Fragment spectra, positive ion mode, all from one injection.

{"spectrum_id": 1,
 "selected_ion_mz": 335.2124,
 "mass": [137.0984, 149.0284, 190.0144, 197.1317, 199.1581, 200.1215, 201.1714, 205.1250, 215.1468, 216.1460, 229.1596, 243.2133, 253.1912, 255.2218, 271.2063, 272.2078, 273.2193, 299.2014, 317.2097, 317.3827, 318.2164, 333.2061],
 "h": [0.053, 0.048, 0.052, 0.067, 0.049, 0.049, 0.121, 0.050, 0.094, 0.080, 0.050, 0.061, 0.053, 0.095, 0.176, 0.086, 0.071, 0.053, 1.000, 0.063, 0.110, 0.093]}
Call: Tentative composition C20H29O4+. What was isolated is the M+2 isotope of that ion. It comes off at 5.1 min.

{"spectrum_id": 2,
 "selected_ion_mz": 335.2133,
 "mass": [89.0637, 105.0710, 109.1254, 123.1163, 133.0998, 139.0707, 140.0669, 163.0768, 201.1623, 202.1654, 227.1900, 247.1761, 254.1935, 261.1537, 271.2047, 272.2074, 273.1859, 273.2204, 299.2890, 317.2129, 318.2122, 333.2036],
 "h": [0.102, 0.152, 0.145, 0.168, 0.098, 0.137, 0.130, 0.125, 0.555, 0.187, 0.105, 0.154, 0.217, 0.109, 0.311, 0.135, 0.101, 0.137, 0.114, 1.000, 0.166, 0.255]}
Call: Tentative composition C20H29O4+. What was isolated is the M+2 isotope of that ion. It comes off at 5.1 min.

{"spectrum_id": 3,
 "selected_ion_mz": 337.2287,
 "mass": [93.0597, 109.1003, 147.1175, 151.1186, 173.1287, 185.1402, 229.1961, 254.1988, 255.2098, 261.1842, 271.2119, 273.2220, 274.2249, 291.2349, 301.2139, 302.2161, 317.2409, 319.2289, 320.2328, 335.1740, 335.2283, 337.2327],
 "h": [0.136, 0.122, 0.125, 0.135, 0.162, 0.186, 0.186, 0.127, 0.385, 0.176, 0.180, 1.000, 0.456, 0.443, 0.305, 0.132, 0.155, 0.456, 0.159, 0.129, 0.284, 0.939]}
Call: Tentative composition C20H31O4+. What was isolated is the M+2 isotope of that ion. It comes off at 5.1 min.

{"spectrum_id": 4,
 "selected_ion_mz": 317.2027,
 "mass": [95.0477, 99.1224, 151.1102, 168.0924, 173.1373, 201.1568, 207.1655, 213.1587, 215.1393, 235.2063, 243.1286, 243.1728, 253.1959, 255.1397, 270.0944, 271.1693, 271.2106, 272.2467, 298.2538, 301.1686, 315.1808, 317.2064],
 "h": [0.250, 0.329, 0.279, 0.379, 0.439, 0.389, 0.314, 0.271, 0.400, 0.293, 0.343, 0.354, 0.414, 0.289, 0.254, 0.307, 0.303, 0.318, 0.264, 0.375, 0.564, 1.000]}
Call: Tentative composition C15H29N2O5+. This scan alone may not settle the call. Some main peaks are unassigned, so the spectrum may be mixed. It comes off at 5.1 min.

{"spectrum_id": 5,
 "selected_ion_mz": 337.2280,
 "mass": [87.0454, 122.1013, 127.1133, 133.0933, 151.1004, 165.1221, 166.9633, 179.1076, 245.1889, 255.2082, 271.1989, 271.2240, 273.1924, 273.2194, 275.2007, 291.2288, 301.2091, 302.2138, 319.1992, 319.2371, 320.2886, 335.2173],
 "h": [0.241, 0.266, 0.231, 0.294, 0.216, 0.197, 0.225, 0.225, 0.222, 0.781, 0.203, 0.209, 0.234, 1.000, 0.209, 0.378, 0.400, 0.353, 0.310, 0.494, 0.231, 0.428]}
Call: Tentative composition C20H31O4+. What was isolated is the M+2 isotope of that ion. It comes off at 5.2 min.

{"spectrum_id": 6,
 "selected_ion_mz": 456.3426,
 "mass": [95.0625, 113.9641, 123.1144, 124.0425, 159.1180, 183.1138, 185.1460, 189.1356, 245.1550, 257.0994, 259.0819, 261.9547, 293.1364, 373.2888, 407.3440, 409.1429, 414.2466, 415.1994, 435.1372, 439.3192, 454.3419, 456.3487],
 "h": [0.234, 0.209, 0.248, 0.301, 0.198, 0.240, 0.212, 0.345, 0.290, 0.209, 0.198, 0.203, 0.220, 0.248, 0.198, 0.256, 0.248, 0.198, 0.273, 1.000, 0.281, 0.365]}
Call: Neutral losses: NH3 to 439.3192. No formula scored well. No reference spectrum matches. It comes off at 5.3 min.

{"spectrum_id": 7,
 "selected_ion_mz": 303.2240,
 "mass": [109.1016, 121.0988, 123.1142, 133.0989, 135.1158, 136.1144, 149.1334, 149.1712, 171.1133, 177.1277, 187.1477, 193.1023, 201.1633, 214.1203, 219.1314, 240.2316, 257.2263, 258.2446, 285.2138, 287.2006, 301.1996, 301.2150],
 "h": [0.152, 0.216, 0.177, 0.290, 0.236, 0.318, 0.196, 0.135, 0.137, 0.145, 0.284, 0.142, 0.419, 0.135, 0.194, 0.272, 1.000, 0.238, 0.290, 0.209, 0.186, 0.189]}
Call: Tentative composition C20H29O2+. What was isolated is the M+2 isotope of that ion. It comes off at 5.3 min.

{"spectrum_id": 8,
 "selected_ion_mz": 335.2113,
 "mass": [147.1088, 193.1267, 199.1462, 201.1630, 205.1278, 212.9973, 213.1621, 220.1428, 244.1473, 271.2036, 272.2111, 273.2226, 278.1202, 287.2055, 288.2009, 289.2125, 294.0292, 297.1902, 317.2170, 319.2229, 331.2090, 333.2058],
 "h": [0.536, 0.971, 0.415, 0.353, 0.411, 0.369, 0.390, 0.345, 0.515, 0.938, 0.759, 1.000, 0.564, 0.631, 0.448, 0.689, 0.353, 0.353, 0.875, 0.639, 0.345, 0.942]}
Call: Tentative composition C20H29O4+. What was isolated is the M+2 isotope of that ion. It comes off at 5.3 min.

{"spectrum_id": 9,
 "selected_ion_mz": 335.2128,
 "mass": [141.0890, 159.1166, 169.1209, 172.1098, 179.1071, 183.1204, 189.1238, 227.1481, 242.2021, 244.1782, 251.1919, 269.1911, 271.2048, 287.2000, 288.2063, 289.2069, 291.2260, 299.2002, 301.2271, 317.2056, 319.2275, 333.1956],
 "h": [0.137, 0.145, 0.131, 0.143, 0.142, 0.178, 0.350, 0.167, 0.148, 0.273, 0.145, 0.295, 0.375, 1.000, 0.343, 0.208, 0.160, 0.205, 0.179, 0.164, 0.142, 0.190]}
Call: Tentative composition C20H29O4+. What was isolated is the M+2 isotope of that ion. It comes off at 5.4 min.

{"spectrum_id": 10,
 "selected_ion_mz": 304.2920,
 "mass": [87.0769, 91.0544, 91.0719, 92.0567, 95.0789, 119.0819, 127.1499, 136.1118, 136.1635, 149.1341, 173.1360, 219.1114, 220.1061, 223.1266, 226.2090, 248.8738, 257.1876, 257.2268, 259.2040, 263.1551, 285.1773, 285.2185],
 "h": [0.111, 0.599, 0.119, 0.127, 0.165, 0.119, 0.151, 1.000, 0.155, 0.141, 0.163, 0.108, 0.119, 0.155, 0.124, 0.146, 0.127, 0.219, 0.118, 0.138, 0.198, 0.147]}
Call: No formula scored well. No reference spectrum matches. It comes off at 5.4 min.

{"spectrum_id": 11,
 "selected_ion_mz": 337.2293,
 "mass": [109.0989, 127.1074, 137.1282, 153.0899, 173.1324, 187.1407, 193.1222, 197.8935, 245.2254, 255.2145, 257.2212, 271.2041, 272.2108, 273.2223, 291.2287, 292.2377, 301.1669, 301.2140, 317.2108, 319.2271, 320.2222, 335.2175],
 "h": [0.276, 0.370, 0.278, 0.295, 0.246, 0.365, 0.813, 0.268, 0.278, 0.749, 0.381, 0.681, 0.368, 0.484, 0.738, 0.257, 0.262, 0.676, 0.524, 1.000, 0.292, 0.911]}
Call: Tentative composition C20H31O4+. What was isolated is the M+2 isotope of that ion. It comes off at 5.4 min.

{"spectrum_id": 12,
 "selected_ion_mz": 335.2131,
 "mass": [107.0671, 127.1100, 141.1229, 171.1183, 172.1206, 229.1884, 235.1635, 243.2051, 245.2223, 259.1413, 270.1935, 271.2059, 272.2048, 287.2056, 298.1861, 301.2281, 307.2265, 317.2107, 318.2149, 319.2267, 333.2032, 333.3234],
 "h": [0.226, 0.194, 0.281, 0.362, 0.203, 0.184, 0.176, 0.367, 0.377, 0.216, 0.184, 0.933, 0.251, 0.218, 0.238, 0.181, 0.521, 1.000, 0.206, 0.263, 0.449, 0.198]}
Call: Tentative composition C20H29O4+. What was isolated is the M+2 isotope of that ion. It comes off at 5.4 min.

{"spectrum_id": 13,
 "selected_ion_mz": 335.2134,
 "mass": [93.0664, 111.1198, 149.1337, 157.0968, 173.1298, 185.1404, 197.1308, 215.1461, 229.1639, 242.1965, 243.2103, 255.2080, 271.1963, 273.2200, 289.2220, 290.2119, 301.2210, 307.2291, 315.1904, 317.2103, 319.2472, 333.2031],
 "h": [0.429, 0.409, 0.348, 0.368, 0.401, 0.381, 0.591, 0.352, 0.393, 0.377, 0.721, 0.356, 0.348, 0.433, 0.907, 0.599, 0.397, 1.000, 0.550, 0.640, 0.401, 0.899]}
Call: Neutral losses: CH2O2 + H2O to 271.1963. Low-mass fragments fit 149.1337 C11H17+. No formula scored well. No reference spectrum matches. It comes off at 5.5 min.

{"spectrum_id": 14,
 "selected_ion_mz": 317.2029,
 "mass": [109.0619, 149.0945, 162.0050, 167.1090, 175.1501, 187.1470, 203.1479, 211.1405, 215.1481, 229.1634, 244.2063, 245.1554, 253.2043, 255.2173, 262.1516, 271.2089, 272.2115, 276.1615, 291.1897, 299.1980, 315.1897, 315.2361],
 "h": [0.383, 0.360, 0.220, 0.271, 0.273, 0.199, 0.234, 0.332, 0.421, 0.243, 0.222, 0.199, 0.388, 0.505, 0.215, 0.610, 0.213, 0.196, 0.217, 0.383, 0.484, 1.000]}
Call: No formula scored well. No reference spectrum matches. It comes off at 5.5 min.

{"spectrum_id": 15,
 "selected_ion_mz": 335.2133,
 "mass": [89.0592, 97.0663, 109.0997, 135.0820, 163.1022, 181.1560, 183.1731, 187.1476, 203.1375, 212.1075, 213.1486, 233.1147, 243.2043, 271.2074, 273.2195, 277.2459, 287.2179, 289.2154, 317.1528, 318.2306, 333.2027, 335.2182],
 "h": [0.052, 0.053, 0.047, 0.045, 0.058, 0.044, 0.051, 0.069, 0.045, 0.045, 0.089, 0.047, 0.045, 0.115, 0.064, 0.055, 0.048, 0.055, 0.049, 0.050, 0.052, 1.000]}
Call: Low-mass fragments fit 97.0663 C6H9O+, 89.0592 C4H9O2+. Commonly read as 89.0592 (polyethylene glycol unit), though other structures fit. No formula scored well. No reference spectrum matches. It comes off at 5.6 min.

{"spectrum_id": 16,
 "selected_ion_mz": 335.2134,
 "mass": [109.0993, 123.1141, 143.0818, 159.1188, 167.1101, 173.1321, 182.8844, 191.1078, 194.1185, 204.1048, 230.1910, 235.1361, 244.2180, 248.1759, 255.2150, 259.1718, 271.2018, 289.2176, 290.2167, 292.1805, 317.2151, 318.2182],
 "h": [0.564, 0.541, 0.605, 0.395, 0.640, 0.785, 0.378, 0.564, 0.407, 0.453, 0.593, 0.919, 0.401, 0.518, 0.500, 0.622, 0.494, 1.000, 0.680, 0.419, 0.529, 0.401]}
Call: Tentative composition C15H31N2O6+. This spectrum alone may not be enough to confirm it. Some main peaks are unassigned, so the spectrum may be mixed. It comes off at 5.6 min.

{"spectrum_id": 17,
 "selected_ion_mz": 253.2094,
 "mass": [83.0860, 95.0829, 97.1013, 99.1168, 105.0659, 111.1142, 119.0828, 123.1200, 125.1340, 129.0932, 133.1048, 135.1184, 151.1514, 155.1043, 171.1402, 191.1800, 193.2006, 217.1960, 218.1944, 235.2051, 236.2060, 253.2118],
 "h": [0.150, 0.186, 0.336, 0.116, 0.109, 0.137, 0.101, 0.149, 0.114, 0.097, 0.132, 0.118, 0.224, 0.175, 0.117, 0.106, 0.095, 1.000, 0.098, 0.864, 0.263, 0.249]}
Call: No formula scored well. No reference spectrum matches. It comes off at 5.8 min.

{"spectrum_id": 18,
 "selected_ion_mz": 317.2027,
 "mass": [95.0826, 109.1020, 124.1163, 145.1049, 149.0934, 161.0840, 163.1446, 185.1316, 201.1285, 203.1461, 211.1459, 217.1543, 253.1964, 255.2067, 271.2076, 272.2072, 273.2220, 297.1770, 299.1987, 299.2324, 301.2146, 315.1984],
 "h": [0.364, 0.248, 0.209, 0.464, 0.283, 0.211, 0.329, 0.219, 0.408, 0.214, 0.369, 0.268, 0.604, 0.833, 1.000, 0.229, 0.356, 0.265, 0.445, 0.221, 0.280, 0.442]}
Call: Tentative composition C15H29N2O5+. This spectrum alone may not be enough to confirm it. It comes off at 5.8 min.

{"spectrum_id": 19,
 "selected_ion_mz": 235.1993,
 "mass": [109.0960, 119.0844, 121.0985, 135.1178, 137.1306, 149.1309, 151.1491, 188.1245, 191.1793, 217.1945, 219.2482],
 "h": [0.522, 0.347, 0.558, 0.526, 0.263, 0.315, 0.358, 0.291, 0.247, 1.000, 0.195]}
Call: No formula scored well. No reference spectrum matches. It comes off at 5.8 min.

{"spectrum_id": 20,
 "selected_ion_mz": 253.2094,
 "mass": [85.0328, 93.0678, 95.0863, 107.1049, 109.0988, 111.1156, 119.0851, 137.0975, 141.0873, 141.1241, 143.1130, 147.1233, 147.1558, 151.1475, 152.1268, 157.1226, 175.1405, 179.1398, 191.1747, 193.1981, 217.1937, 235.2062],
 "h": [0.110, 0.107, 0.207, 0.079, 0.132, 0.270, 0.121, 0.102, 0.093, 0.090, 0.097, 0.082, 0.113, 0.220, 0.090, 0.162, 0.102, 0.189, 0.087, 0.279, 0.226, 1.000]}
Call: No formula scored well. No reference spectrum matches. It comes off at 5.8 min.

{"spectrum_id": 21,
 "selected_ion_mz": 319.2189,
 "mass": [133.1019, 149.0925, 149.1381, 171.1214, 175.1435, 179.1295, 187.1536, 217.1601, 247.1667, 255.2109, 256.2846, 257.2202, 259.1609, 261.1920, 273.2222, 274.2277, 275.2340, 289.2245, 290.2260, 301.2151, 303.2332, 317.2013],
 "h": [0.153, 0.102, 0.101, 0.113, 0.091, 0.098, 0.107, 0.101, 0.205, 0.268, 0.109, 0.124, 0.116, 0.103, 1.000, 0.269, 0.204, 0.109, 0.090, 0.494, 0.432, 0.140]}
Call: Tentative composition C20H29O3+. What was isolated is the M+2 isotope of that ion. It comes off at 5.9 min.

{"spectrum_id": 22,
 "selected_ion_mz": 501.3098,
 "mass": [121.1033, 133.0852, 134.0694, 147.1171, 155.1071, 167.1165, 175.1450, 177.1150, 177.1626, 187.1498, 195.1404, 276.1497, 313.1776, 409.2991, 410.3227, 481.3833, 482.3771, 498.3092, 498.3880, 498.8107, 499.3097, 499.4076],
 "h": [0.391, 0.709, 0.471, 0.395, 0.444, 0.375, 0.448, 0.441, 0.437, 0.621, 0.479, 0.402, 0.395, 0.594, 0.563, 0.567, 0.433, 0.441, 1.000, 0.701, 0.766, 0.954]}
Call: Tentative composition C23H49O9S+. This scan alone may not settle the call. Some main peaks are unassigned, so the spectrum may be mixed. It comes off at 5.9 min.

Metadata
Species: Homo sapiens
Instrument: maXis
Study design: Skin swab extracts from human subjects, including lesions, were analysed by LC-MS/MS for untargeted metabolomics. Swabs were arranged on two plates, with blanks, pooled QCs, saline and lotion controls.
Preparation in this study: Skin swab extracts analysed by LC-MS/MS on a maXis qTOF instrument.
Material: skin swab extract
Data set: skin swabs
